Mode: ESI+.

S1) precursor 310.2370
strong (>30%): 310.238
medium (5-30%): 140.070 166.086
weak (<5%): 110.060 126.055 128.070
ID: Tentatively CCCCCCCCCCCC(=O)c1c(O)c(C)n(C)c1O or a related isomer (C18H31NO3, [M+H]+). Estimated probability 0.66. Retention time: 15.2 min.
Structure candidates for C18H31NO3 [M+H]+, most likely first: CCCCCCCCCCCC(=O)c1c(O)c(C)n(C)c1O: 0.43; 2-dodecanimidoyl-3,4-dihydroxycyclohex-2-en-1-one, CCCCCCCCCCCC(=N)C1=C(O)C(O)CCC1=O: 0.03; not listed: 0.54
Peak formulas, by exact mass: 110.060 C6H8NO+; 126.055 C6H8NO2+ (C12H24O lost); 128.070 C6H10NO2+ (C12H22O lost); 140.070 C7H10NO2+ (C11H22O lost); 166.086 C9H12NO2+ (C9H20O lost); 310.238 precursor

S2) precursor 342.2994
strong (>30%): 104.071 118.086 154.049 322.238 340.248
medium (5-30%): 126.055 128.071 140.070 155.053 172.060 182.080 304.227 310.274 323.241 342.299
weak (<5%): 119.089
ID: C20H40NO3+; most likely C20H39NO3 as [M+H]+. No structure assigned. Retention time: 15.2 min.

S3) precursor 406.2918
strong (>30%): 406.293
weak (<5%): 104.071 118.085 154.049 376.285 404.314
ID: Tentative composition C22H41NNaO4+. Estimated probability 0.58. Retention time: 15.2 min.
Peak formulas, by exact mass: 104.071 C4H10NO2+; 118.085 C5H12NO2+; 154.049 C7H8NO3+; 406.293 precursor

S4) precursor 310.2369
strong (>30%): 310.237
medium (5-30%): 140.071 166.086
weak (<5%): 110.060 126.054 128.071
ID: Tentatively CCCCCCCCCCCC(=O)c1c(O)c(C)n(C)c1O or a related isomer (C18H31NO3, [M+H]+). Estimated probability 0.66. Retention time: 15.2 min.
Structure candidates for C18H31NO3 [M+H]+, most likely first: CCCCCCCCCCCC(=O)c1c(O)c(C)n(C)c1O: 0.43; 2-dodecanimidoyl-3,4-dihydroxycyclohex-2-en-1-one, CCCCCCCCCCCC(=N)C1=C(O)C(O)CCC1=O: 0.03; not listed: 0.54
Peak formulas, by exact mass: 110.060 C6H8NO+; 126.054 C6H8NO2+ (C12H24O lost); 128.071 C6H10NO2+ (C12H22O lost); 140.071 C7H10NO2+ (C11H22O lost); 166.086 C9H12NO2+ (C9H20O lost); 310.237 precursor

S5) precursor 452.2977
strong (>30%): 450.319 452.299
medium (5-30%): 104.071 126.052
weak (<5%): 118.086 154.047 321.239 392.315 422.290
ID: The ion is C23H43NNaO6+. Another ion of the same compound would help confirm this. Retention time: 15.3 min.

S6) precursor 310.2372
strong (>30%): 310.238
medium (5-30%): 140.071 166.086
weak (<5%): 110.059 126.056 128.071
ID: Tentatively CCCCCCCCCCCC(=O)c1c(O)c(C)n(C)c1O or a related isomer (C18H31NO3, [M+H]+). Estimated probability 0.65. Retention time: 15.3 min.
Structure candidates for C18H31NO3 [M+H]+, most likely first: CCCCCCCCCCCC(=O)c1c(O)c(C)n(C)c1O: 0.42; 2-dodecanimidoyl-3,4-dihydroxycyclohex-2-en-1-one, CCCCCCCCCCCC(=N)C1=C(O)C(O)CCC1=O: 0.03; not listed: 0.55
Peak formulas, by exact mass: 110.059 C6H8NO+; 126.056 C6H8NO2+ (C12H24O lost); 128.071 C6H10NO2+ (C12H22O lost); 140.071 C7H10NO2+ (C11H22O lost); 166.086 C9H12NO2+ (C9H20O lost); 310.238 precursor

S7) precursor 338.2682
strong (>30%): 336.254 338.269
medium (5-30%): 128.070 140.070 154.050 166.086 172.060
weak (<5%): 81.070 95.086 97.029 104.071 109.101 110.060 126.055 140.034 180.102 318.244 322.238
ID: The ion is C20H36NO3+. Estimated probability 1.00. Retention time: 15.4 min.
Peak formulas, by exact mass: 81.070 C6H9+; 95.086 C7H11+; 97.029 C5H5O2+; 104.071 C4H10NO2+; 109.101 C8H13+; 110.060 C6H8NO+; 126.055 C6H8NO2+; 128.070 C6H10NO2+; 140.034 C6H6NO3+ (C14H30 lost); 140.070 C7H10NO2+ (C13H26O lost); 154.050 C7H8NO3+ (C13H28 lost); 166.086 C9H12NO2+ (C11H24O lost); 180.102 C10H14NO2+ (C10H22O lost); 322.238 C19H32NO3+ (CH4 lost); 338.269 precursor

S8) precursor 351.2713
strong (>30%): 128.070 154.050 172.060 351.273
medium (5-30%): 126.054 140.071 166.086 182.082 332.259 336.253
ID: The ion is C21H36NO3+. The selected precursor is its M+1 isotope peak. Estimated probability 0.92. Retention time: 15.4 min.

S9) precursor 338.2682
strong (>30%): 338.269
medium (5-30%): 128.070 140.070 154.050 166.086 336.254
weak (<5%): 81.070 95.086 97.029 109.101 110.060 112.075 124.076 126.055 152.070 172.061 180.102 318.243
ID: [M+H]+ of C20H35NO3; probably CCCCCCCCCCCCCC(=O)c1c(O)c(C)n(C)c1O or a near isomer. Estimated probability 0.72. Retention time: 15.4 min.
Structure candidates for C20H35NO3 [M+H]+, most likely first: CCCCCCCCCCCCCC(=O)c1c(O)c(C)n(C)c1O: 0.50; 3-(1-hydroxypentadecylidene)-1-methylpyrrolidine-2,4-dione, CCCCCCCCCCCCCCC(O)=C1C(=O)CN(C)C1=O: 0.06; not listed: 0.44
Peak formulas, by exact mass: 81.070 C6H9+; 95.086 C7H11+; 97.029 C5H5O2+; 109.101 C8H13+; 110.060 C6H8NO+; 112.075 C6H10NO+; 124.076 C7H10NO+; 126.055 C6H8NO2+; 128.070 C6H10NO2+; 140.070 C7H10NO2+ (C13H26O lost); 152.070 C8H10NO2+ (C12H26O lost); 154.050 C7H8NO3+ (C13H28 lost); 166.086 C9H12NO2+ (C11H24O lost); 180.102 C10H14NO2+ (C10H22O lost); 338.269 precursor

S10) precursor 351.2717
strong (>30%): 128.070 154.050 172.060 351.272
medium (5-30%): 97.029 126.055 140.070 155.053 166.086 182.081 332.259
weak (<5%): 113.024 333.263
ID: The ion is C21H36NO3+. The selected precursor is its M+1 isotope peak. Estimated probability 0.94. Retention time: 15.4 min.

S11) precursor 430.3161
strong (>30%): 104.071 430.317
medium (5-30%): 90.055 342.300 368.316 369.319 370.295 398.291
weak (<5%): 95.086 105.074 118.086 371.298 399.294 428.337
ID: Tentative composition C23H44NO6+. Estimated probability 0.75. Retention time: 15.4 min.
Peak formulas, by exact mass: 90.055 C3H8NO2+; 104.071 C4H10NO2+; 342.300 C20H40NO3+ (C3H4O3 lost); 368.316 C22H42NO3+ (CH2O3 lost); 370.295 C21H40NO4+ (C2H4O2 lost); 398.291 C22H40NO5+ (CH4O lost); 430.317 precursor

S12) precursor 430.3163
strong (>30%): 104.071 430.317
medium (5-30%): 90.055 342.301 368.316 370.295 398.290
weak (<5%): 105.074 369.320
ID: Tentative composition C23H44NO6+. Estimated probability 0.75. Retention time: 15.4 min.
Peak formulas, by exact mass: 90.055 C3H8NO2+; 104.071 C4H10NO2+; 342.301 C20H40NO3+ (C3H4O3 lost); 368.316 C22H42NO3+ (CH2O3 lost); 370.295 C21H40NO4+ (C2H4O2 lost); 398.290 C22H40NO5+ (CH4O lost); 430.317 precursor

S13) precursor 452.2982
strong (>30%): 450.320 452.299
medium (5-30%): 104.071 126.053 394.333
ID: Tentative composition C23H43NNaO6+. Another ion of the same compound would help confirm this. Retention time: 15.4 min.

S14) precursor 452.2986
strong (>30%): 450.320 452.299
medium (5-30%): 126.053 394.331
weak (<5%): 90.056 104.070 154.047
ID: Tentative composition C23H43NNaO6+. Another ion of the same compound would help confirm this. Retention time: 15.5 min.

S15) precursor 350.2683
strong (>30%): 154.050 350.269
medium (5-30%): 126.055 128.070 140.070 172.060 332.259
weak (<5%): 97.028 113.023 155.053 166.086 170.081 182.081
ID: C21H36NO3+; most likely C21H35NO3 as [M+H]+. No structure assigned. Estimated probability 0.77. Retention time: 15.5 min.
Peak formulas, by exact mass: 97.028 C5H5O2+; 113.023 C5H5O3+; 126.055 C6H8NO2+; 128.070 C6H10NO2+; 140.070 C7H10NO2+; 154.050 C7H8NO3+ (C14H28 lost); 166.086 C9H12NO2+ (C12H24O lost); 182.081 C9H12NO3+ (C12H24 lost); 332.259 C21H34NO2+ (H2O lost); 350.269 precursor

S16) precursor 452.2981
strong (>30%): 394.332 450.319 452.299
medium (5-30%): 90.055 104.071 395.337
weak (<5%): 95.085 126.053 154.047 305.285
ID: Tentative composition C23H43NNaO6+. Another ion of the same compound would help confirm this. Retention time: 15.5 min.

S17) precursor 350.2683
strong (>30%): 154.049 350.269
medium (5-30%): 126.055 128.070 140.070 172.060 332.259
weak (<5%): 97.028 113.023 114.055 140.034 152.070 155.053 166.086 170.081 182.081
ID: C21H36NO3+; most likely C21H35NO3 as [M+H]+. No structure assigned. Estimated probability 0.77. Retention time: 15.5 min.
Peak formulas, by exact mass: 97.028 C5H5O2+; 113.023 C5H5O3+; 126.055 C6H8NO2+; 128.070 C6H10NO2+; 140.034 C6H6NO3+; 140.070 C7H10NO2+; 154.049 C7H8NO3+ (C14H28 lost); 166.086 C9H12NO2+ (C12H24O lost); 170.081 C8H12NO3+ (C13H24 lost); 182.081 C9H12NO3+ (C12H24 lost); 332.259 C21H34NO2+ (H2O lost); 350.269 precursor

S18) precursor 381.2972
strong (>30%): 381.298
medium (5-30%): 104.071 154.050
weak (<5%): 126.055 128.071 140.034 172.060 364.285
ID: The ion is C21H42NaO4+. Another ion of the same compound would help confirm this. Retention time: 15.5 min.

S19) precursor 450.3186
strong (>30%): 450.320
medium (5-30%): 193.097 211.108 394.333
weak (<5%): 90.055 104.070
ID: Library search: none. No formula scored well. By mass alone: 104.070 C4H10NO2+, 90.055 C3H8NO2+. Retention time: 15.5 min.

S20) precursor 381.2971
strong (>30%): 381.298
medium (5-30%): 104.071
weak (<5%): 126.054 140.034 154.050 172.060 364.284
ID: The ion is C21H42NaO4+. Another ion of the same compound would help confirm this. Retention time: 15.6 min.

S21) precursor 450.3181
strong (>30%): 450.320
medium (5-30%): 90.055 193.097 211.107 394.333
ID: Tentative composition C24H45NNaO5+. Another ion of the same compound would help confirm this. Estimated probability 0.85. Retention time: 15.6 min.
Peak formulas, by exact mass: 90.055 C3H8NO2+; 450.320 precursor

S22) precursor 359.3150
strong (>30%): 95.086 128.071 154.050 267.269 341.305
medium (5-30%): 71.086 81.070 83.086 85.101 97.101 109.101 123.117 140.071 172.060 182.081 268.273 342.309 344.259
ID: Likely the lipid MG 18:0 (C21H42O4, [M+H]+). Estimated probability 0.75. Retention time: 15.6 min.
Peak formulas, by exact mass: 71.086 C5H11+; 81.070 C6H9+; 83.086 C6H11+; 85.101 C6H13+; 95.086 C7H11+; 97.101 C7H13+; 109.101 C8H13+; 123.117 C9H15+; 267.269 C18H35O+ (C3H8O3 lost); 341.305 C21H41O3+ (H2O lost)

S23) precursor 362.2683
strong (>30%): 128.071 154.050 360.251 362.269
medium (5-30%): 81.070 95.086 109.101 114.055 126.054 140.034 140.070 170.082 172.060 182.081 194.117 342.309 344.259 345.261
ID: The ion is C22H36NO3+. Estimated probability 0.98. Retention time: 15.6 min.
Peak formulas, by exact mass: 81.070 C6H9+; 95.086 C7H11+; 109.101 C8H13+; 114.055 C5H8NO2+; 126.054 C6H8NO2+; 128.071 C6H10NO2+; 140.034 C6H6NO3+; 140.070 C7H10NO2+; 154.050 C7H8NO3+; 170.082 C8H12NO3+ (C14H24 lost); 182.081 C9H12NO3+ (C13H24 lost); 194.117 C11H16NO2+ (C11H20O lost); 344.259 C22H34NO2+ (H2O lost); 362.269 precursor

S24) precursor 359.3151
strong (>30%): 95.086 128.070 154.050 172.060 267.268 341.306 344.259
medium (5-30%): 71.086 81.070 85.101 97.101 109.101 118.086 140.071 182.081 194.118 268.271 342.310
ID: Tentatively the lipid MG 18:0 (C21H42O4, [M+H]+). Estimated probability 0.53. Retention time: 15.6 min.
Peak formulas, by exact mass: 71.086 C5H11+; 81.070 C6H9+; 85.101 C6H13+; 95.086 C7H11+; 97.101 C7H13+; 109.101 C8H13+; 267.268 C18H35O+ (C3H8O3 lost); 341.306 C21H41O3+ (H2O lost)

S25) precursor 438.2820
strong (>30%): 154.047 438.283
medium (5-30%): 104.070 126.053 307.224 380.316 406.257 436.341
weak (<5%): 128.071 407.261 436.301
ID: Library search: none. Tentative formulas, best first: C22H41NNaO6+ 0.11. Losses from the precursor: CH4O to 406.257. By mass alone: 104.070 C4H10NO2+. Retention time: 15.7 min.

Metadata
Sample origin: Melophlus (sponge)
Setting: Guam
Material: frozen sponge tissue
Method: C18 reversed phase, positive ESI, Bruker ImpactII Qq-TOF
Extract: dichloromethane-methanol (1:1)
Data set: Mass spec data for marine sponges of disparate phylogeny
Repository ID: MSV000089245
